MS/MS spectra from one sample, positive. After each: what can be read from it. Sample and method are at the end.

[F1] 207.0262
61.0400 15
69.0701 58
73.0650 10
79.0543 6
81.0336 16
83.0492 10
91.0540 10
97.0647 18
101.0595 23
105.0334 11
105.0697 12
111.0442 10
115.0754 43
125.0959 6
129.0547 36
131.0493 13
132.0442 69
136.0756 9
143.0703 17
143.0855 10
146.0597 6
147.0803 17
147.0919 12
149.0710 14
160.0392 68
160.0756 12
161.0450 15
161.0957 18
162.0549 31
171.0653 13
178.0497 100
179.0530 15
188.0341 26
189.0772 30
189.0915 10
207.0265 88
Best ion formula, uncertain: C8H8NaO5+. Another ion of the same compound would help confirm this. Some main peaks are unassigned, so the spectrum may be mixed. tR 1.3 min.

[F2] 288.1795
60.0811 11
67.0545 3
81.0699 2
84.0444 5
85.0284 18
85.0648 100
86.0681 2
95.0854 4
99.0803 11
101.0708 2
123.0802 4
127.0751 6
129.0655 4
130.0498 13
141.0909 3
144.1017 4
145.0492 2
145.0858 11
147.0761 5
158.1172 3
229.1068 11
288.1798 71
Fragments: 130.0498 C5H8NO3+, 99.0803 C6H11O+, 85.0648 C5H9O+, 85.0284 C4H5O2+. C14H26NO5+; most likely C14H25NO5 as [M+H]+. No structure assigned. tR 1.3 min.
Structure candidates for C14H25NO5 [M+H]+, most likely first: 0.09 C[N+](C)(C)CC(CC(=O)[O-])OC(=O)CC1CCCCO1 (in silico) | 0.91 none of these

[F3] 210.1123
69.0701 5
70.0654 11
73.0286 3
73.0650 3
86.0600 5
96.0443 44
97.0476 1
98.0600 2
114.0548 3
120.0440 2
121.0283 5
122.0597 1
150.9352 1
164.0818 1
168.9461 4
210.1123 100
Best ion formula, uncertain: C11H16NO3+. tR 1.3 min.
Structure candidates for C11H15NO3 [M+H]+, most likely first: 0.11 6-(4-oxo-1-pyridinyl)hexanoic acid, O=C(O)CCCCCn1ccc(=O)cc1 | 0.05 6-pyridin-3-yloxyhexanoic acid, O=C(O)CCCCCOc1cccnc1 | 0.84 none of these

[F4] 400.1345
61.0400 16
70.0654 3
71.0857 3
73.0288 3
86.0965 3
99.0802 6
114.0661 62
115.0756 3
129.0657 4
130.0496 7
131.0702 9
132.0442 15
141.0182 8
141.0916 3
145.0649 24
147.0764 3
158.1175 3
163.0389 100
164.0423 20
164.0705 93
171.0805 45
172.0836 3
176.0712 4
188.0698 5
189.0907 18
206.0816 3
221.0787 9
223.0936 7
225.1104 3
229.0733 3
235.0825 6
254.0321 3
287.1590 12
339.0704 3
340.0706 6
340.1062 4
Ranked ion formulas (unconfirmed): C16H22N3O9+ (87% of fragment height). If C16H22N3O9+: main product ions: 189.0907 C12H13O2+, 171.0805 C12H11O+, 164.0705 C9H10NO2+, 163.0389 C9H7O3+, 145.0649 C10H9O+, 114.0661 C4H8N3O+. tR 1.3 min.

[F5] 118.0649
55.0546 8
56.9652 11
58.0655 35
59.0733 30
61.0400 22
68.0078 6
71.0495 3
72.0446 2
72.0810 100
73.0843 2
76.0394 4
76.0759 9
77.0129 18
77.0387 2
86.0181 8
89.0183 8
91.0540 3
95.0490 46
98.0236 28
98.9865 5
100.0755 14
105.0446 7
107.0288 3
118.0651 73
Best ion formula, uncertain: C8H8N+. tR 1.3 min.

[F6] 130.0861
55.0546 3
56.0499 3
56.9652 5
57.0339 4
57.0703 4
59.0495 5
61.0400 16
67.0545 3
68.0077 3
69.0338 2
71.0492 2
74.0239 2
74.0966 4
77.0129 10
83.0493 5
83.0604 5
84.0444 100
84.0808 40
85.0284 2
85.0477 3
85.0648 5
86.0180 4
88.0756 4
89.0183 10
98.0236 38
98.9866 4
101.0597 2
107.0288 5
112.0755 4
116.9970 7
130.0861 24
C6H12NO2+; most likely C6H11NO2 as [M+H]+. No structure assigned. tR 1.3 min.

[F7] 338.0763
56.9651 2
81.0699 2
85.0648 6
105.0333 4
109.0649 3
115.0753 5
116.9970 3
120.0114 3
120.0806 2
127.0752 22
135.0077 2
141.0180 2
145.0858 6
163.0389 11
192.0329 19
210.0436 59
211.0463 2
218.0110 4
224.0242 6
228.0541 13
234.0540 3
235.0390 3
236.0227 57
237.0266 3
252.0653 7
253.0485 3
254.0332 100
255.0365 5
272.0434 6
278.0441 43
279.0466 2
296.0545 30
Small ions: 145.0858 C7H13O3+, 127.0752 C7H11O2+, 85.0648 C5H9O+. tR 1.3 min.

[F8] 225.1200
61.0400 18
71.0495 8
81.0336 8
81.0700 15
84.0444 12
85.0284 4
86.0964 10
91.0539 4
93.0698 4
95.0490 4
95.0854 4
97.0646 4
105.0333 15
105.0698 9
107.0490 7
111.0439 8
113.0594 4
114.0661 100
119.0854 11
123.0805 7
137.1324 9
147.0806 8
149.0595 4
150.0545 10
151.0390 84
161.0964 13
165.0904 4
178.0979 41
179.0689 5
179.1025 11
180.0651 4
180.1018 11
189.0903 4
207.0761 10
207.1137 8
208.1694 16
Small ions: 86.0964 C5H12N+, 84.0444 C4H6NO+, 81.0700 C6H9+. tR 1.3 min.

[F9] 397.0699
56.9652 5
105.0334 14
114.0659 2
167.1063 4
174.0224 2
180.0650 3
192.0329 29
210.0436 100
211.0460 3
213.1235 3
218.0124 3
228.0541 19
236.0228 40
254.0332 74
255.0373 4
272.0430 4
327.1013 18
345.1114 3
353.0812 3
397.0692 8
Ranked ion formulas (unconfirmed): C16H17N2O8S+ (85% of fragment height). tR 1.3 min.

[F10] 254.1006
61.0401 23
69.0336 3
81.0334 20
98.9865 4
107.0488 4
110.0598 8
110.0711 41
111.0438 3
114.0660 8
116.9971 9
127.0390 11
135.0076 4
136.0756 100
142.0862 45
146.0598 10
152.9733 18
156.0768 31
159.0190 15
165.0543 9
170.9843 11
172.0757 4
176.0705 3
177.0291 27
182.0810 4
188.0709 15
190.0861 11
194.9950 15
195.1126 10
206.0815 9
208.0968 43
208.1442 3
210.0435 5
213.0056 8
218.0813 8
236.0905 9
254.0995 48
Best ion formula, uncertain: C12H16NO5+. A better scan would help confirm this. tR 1.3 min.
Structure candidates for C12H15NO5 [M+H]+, most likely first: 0.10 N-Lactoyl-tyrosine (N-Lac-Tyr), CC(O)C(=O)NC(Cc1ccc(O)cc1)C(=O)O | 0.90 none of these

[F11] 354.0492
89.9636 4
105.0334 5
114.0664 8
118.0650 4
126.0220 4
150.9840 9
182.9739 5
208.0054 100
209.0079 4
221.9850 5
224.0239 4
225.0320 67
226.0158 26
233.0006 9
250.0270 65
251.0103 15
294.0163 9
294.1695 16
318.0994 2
Unassigned. tR 1.3 min.

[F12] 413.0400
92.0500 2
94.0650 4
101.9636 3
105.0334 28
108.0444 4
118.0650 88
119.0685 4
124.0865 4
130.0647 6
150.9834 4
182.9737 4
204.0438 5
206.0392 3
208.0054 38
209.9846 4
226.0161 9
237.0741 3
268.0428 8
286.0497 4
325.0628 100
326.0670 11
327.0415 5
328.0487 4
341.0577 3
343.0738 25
Reads as iron adduct ion (FeC18H17N2O6+). tR 1.3 min.

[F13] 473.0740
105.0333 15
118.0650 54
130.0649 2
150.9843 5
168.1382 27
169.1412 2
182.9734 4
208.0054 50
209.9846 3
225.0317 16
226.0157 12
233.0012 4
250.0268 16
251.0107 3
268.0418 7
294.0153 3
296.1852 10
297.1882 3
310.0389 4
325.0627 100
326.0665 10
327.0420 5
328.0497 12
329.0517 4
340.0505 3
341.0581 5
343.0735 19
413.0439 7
Small ions: 168.1382 C10H18NO+, 118.0650 C8H8N+. tR 1.3 min.

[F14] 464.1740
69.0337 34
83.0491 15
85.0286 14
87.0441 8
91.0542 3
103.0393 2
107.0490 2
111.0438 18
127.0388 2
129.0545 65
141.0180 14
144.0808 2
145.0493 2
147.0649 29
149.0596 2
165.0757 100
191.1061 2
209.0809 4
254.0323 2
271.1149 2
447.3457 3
Best ion formula, uncertain: C19H30NO12+. A better scan would help confirm this. tR 1.3 min.

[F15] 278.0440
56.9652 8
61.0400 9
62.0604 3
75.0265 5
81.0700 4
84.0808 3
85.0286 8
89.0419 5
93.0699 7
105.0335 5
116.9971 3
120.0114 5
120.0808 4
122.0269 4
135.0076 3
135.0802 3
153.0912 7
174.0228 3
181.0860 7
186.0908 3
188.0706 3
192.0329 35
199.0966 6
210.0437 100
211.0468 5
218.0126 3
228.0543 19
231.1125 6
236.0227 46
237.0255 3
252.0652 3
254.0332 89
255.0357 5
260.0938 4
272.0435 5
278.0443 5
Small ions: 93.0699 C7H9+, 85.0286 C4H5O2+. tR 1.3 min.

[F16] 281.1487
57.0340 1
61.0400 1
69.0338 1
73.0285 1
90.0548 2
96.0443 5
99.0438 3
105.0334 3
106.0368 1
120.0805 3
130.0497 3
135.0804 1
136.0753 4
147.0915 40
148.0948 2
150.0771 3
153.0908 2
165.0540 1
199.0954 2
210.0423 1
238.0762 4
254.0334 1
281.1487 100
Ranked ion formulas (unconfirmed): C14H21N2O4+ (82% of fragment height). Small ions: 147.0915 C9H11N2+, 120.0805 C8H10N+, 96.0443 C5H6NO+. tR 1.3 min.

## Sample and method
Sample origin: Homo sapiens
MS platform: Q Exactive
Preparation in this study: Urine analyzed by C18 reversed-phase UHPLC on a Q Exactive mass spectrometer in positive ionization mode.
Sample metadata: clinical group: type 1 diabetes; method: C18 RP-UHPLC positive mode, Q Exactive; material: urine
Title: SEED Grants - - Urine
Keywords: GNPS, Urine, SEED Grants, Metabolomics
MassIVE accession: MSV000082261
